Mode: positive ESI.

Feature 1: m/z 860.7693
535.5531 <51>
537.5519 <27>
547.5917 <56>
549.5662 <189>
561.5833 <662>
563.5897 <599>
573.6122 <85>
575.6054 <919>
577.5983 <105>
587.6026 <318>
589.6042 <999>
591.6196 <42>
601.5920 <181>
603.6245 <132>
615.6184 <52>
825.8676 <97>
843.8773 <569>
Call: Ion formula probably C54H102NO6+. Retention time: 1659 s.

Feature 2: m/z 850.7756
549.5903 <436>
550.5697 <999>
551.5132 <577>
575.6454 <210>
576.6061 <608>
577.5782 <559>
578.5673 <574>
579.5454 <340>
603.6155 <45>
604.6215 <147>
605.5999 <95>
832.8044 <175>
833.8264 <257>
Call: Ion formula probably C53H102NO6+. The selected precursor is its M+2 isotope peak. Retention time: 1664 s.

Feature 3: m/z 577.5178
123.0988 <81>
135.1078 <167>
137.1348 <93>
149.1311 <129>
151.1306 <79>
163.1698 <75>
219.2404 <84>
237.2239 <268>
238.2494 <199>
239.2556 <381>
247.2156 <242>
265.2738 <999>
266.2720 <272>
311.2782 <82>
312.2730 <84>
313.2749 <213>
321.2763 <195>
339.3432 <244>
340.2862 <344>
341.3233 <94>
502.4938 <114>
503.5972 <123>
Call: Ion formula probably C37H69O4+. Retention time: 1667 s.

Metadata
Organism or sample type: Homo sapiens
Instrument: LTQ Orbitrap Velos
Material: hepatocarcinoma cell line cells
Extract: chloroform/methanol lipid phase (MPLEx)
Treatment: mock infection (no virus)
Method: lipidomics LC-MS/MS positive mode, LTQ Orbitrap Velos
Time: 8 h
Dataset: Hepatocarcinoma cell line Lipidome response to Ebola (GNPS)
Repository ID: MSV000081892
